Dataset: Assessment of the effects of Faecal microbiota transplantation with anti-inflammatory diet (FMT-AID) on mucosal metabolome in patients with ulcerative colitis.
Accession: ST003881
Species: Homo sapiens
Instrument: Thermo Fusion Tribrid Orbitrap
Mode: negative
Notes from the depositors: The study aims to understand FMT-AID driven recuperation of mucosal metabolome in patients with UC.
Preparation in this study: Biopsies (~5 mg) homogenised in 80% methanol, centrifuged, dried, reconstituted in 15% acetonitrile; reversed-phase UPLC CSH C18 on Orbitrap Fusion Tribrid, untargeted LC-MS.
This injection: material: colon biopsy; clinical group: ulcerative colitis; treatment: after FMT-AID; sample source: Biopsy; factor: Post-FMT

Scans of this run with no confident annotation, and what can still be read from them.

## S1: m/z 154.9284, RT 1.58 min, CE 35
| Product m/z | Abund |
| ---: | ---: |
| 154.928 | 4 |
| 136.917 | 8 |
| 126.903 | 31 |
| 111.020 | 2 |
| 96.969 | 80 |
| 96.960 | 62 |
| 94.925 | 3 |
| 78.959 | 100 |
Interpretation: Likely inorganic or metal-containing ion.

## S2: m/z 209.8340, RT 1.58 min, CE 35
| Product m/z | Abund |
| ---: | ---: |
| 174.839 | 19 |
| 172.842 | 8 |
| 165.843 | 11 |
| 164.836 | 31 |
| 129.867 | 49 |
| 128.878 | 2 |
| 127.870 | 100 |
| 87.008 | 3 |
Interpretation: Likely inorganic or metal-containing ion.

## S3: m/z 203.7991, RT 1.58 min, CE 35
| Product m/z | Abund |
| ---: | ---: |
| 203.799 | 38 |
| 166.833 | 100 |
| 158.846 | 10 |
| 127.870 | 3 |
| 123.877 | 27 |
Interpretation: Likely inorganic or metal-containing ion.

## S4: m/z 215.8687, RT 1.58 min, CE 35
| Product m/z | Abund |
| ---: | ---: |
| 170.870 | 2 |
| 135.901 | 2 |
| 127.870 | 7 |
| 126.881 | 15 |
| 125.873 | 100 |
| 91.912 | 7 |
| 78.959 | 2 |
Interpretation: Likely inorganic or metal-containing ion.

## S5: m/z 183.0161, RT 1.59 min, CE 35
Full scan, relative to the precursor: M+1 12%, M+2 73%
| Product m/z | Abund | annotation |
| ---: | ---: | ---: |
| 183.016 | 42 | precursor |
| 140.010 | 31 | C4H2N3O3- (loss of HNCO) |
| 97.004 | 100 | C3HN2O2- (loss of C2H2N2O2) |
| 96.020 | 45 | C3H2N3O- (loss of C2HNO3) |
| 92.904 | 50 |  |
Interpretation: Likely formula C5H4N4O4 ([M-H]-, ion C5H3N4O4-).
Chance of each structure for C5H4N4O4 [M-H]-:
35% 5-Hydroxyisourate, O=C1N=C(O)C2(O)NC(O)=NC2=N1
16% 1-hydroxy-7,9-dihydro-3H-purine-2,6,8-trione, O=c1[nH]c2[nH]c(=O)n(O)c(=O)c2[nH]1
10% 9-hydroxy-3,7-dihydropurine-2,6,8-trione, O=c1[nH]c(=O)c2[nH]c(=O)n(O)c2[nH]1
8% 1,3,6,8-Tetraazaspiro[4.4]nonane-2,4,7,9-tetrone, O=C1NC(=O)C2(N1)NC(=O)NC2=O
3% 3-hydroxy-7,9-dihydropurine-2,6,8-trione, O=c1[nH]c2c(=O)[nH]c(=O)n(O)c2[nH]1
28% none of these

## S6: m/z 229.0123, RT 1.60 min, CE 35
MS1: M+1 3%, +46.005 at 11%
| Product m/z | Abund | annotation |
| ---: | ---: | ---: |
| 229.012 | 4 | precursor |
| 211.001 | 6 | C5H8O7P- (loss of H2O) |
| 138.980 | 10 | C2H4O5P- (loss of C3H6O3) |
| 96.969 | 91 | H2O4P- |
| 92.928 | 3 |  |
| 78.959 | 100 | O3P- |
Interpretation: Tentatively Ribose-5-phosphate, O=CC(O)C(O)C(O)COP(=O)(O)O (C5H11O8P, [M-H]-).
Chance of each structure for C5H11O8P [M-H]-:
59% Ribose-5-phosphate, O=CC(O)C(O)C(O)COP(=O)(O)O
8% Ribose 5-phosphate, O=P(O)(O)OCC1OC(O)C(O)C1O
33% none of these

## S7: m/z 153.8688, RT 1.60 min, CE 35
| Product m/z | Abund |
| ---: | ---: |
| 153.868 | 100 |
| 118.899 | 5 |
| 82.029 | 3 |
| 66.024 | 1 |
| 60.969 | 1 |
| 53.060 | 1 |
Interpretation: Likely inorganic or metal-containing ion. A better scan would help confirm this.

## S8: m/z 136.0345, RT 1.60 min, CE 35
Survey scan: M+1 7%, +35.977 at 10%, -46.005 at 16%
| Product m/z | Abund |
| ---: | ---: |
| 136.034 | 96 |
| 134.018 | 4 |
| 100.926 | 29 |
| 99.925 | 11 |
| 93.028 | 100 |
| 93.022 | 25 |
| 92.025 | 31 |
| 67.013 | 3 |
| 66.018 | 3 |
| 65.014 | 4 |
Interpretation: The ion is C5H3N4O-. What was isolated is the M+1 isotope of that ion.

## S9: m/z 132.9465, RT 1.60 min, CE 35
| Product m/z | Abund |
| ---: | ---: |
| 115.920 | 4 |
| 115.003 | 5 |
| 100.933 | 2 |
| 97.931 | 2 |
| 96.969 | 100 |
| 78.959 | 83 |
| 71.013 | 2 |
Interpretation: Likely inorganic or metal-containing ion. A better scan would help confirm this.

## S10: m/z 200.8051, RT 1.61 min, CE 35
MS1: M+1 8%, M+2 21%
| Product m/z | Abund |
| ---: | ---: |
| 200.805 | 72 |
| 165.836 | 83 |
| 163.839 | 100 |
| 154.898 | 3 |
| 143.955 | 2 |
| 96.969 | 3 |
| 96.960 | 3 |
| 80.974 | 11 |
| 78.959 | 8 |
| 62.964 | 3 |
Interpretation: Likely inorganic or metal-containing ion.

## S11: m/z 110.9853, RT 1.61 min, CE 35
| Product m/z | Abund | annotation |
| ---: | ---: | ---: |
| 110.985 | 3 | precursor |
| 80.965 | 2 |  |
| 78.959 | 100 | O3P- metaphosphate |
Interpretation: Likely Methyl dihydrogen phosphate, COP(=O)(O)O (CH5O4P, [M-H]-).
Chance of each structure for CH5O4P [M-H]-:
81% Methyl dihydrogen phosphate, COP(=O)(O)O
19% none of these

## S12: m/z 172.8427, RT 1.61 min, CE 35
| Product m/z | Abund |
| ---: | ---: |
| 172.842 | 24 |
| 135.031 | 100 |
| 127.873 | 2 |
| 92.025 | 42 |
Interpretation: Likely inorganic or metal-containing ion. A better scan would help confirm this. The spectrum may be mixed.

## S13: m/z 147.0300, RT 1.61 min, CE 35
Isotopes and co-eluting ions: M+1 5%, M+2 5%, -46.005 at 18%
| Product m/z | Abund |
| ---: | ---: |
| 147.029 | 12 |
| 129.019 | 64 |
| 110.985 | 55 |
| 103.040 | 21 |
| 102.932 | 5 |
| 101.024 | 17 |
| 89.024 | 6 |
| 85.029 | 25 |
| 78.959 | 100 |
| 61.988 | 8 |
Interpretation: The ion is C5H7O5-. A better scan would help confirm this.

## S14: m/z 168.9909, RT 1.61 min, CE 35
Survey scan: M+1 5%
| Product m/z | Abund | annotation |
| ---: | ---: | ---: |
| 110.985 | 6 | CH4O4P- (loss of C2H2O2) |
| 96.969 | 81 | H2O4P- dihydrogen phosphate |
| 78.959 | 100 | O3P- metaphosphate |
Interpretation: Likely Dihydroxyacetone phosphate, O=C(CO)COP(=O)(O)O (C3H7O6P, [M-H]-).
Chance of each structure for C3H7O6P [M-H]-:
74% Dihydroxyacetone phosphate, O=C(CO)COP(=O)(O)O
26% none of these

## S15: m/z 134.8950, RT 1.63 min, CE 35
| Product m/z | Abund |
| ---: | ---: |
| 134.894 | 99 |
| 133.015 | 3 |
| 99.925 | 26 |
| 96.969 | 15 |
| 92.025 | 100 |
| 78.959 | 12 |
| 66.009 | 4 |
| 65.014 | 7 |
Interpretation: Likely inorganic or metal-containing ion. A better scan would help confirm this. The spectrum may be mixed.

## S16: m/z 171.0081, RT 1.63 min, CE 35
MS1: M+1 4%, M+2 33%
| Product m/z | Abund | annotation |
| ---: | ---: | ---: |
| 135.031 | 100 | C5H3N4O- (loss of HCl) |
| 92.025 | 39 | C4H2N3- (loss of CH2ClNO) |
| 78.959 | 4 |  |
Interpretation: The ion is C5H4ClN4O-.
Chance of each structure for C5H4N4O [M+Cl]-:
30% Hypoxanthine, Oc1ncnc2nc[nH]c12
70% none of these

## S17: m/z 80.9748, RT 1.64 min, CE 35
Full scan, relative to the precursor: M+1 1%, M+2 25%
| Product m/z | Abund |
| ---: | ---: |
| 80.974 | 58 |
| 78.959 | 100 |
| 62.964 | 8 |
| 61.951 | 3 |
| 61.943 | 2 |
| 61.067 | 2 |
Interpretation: The ion is H2O3P-. May be an in-source fragment.

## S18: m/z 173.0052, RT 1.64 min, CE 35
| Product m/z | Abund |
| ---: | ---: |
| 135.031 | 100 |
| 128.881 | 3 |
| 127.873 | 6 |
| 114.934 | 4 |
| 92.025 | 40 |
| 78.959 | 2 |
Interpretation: Likely formula C5H5ClN4O ([M-H]-, ion C5H4ClN4O-). What was isolated is the M+2 isotope of that ion. The spectrum may be mixed.

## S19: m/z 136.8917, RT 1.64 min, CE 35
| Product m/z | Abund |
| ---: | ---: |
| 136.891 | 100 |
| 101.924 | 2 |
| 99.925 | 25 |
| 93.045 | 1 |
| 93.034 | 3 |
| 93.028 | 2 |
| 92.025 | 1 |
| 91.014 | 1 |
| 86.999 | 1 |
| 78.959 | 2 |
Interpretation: Likely inorganic or metal-containing ion. A better scan would help confirm this.

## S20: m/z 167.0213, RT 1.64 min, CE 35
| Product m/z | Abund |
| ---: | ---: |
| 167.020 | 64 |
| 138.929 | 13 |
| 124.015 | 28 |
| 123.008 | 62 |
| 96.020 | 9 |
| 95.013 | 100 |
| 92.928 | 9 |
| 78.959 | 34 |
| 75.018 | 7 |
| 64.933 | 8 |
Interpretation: The ion is C5H3N4O3-. The spectrum may be mixed.

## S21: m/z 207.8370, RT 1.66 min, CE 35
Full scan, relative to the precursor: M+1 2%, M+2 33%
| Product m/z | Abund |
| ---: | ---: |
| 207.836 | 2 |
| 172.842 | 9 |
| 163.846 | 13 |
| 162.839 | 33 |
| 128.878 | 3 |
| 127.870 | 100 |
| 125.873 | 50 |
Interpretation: Likely inorganic or metal-containing ion.

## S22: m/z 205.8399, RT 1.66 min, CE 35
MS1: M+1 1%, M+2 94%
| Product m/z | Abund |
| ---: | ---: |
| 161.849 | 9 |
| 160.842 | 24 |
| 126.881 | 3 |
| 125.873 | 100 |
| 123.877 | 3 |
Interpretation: Likely inorganic or metal-containing ion.

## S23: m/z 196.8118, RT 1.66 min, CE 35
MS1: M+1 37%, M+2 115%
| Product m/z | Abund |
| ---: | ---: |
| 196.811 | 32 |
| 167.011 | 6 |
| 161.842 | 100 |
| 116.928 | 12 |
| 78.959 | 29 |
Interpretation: Likely inorganic or metal-containing ion.

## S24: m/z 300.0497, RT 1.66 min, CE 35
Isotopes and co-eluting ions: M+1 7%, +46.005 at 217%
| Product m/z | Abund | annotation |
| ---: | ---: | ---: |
| 199.001 | 9 | C4H8O7P- |
| 198.991 | 5 |  |
| 138.980 | 6 | C2H4O5P- |
| 138.970 | 7 |  |
| 136.891 | 13 |  |
| 134.894 | 12 |  |
| 96.969 | 100 | H2O4P- |
| 78.959 | 41 | O3P- |
Interpretation: Tentatively N-Acetyl-D-Glucosamine 6-Phosphate, CC(=O)NC1C(O)OC(COP(=O)(O)O)C(O)C1O (C8H16NO9P, [M-H]-). Class: Organooxygen compounds.
Chance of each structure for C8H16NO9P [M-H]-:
59% N-Acetyl-D-Glucosamine 6-Phosphate, CC(=O)NC1C(O)OC(COP(=O)(O)O)C(O)C1O
7% CC(=O)NC(C=O)C(O)C(O)C(O)COP(=O)(O)O
34% none of these

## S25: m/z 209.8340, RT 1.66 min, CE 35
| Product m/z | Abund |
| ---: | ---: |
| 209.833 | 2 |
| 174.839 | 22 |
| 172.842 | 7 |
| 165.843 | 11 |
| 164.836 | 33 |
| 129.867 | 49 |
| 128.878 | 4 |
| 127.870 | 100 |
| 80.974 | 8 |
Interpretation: Likely inorganic or metal-containing ion.

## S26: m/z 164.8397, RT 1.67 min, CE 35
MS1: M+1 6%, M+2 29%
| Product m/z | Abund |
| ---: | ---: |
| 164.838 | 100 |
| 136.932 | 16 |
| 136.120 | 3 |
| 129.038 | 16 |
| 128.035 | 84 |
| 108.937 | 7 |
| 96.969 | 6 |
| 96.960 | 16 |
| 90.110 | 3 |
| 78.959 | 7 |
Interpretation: Likely inorganic or metal-containing ion.

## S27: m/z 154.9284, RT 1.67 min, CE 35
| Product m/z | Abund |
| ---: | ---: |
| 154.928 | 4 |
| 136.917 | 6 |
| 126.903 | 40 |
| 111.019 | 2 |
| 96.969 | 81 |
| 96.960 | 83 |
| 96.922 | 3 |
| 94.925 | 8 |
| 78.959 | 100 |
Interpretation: Likely inorganic or metal-containing ion. The spectrum may be mixed.

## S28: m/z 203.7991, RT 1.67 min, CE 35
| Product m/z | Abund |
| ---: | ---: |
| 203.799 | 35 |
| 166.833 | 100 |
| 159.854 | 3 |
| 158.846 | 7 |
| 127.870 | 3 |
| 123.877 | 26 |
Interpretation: Likely inorganic or metal-containing ion.

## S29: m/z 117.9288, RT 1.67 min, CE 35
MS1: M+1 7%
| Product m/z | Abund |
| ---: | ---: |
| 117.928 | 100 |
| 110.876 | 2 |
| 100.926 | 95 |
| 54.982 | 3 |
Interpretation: Likely inorganic or metal-containing ion. A better scan would help confirm this.

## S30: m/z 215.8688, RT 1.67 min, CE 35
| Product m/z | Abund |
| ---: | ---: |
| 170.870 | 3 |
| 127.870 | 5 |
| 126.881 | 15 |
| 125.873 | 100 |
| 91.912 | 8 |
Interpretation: Likely inorganic or metal-containing ion.
